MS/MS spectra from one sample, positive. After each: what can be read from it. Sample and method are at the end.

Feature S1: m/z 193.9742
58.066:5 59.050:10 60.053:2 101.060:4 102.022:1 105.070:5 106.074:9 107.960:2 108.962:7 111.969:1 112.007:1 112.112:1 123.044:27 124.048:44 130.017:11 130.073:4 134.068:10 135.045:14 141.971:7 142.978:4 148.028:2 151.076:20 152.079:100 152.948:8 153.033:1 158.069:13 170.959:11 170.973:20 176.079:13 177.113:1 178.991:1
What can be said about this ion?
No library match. Formula: undetermined. RT 21.7 min.

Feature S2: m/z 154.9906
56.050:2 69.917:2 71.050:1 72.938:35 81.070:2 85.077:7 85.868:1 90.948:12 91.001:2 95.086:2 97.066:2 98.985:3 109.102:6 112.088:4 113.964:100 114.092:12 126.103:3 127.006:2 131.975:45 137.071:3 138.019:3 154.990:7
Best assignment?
Probably not a sample metabolite as such: iron adduct ion, FeC4H7N2O+. Confidence 0.96. RT 21.7 min.

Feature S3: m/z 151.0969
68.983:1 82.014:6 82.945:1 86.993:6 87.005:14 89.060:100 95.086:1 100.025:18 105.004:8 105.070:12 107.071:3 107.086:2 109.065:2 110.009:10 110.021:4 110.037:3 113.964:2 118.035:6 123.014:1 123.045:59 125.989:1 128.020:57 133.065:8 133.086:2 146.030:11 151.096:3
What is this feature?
[M+H]+ of C6H14O4, probably Triethylene glycol, OCCOCCOCCO. Much of the strong signal is not assigned to this ion. RT 21.7 min.

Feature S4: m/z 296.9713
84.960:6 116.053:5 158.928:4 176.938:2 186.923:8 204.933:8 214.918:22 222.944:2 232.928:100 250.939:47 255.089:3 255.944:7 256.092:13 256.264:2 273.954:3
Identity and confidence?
Reads as inorganic or metal-containing ion. Confidence 0.80. RT 21.8 min.

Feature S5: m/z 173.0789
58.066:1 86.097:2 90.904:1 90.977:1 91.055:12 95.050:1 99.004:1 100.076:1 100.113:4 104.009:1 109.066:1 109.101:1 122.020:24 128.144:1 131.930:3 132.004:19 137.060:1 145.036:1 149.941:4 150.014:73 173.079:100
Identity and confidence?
Composition C6H14NaO4+; not identified further. This ion alone may not settle the call. Much of the strong signal is not assigned to this ion. RT 21.8 min.

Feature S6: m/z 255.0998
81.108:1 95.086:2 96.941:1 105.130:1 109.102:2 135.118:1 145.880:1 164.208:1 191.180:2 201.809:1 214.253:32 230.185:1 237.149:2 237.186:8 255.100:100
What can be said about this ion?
Composition C14H16NaO3+; not identified further. This ion alone may not settle the call. RT 21.9 min.

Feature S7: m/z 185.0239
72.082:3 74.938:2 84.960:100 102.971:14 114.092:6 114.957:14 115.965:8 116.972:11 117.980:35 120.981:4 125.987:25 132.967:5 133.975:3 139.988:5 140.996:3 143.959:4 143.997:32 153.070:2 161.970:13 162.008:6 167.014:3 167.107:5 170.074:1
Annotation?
Reads as inorganic or metal-containing ion. Confidence 0.80. RT 22.0 min.

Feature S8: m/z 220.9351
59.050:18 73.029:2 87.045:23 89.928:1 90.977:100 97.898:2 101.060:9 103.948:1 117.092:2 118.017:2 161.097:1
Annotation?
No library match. Formula: undetermined. RT 22.1 min.

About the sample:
Organism: Piper betle
MS platform: Q Exactive
Sample metadata: material: leaf
Data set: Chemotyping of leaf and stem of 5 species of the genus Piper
Keywords: piper
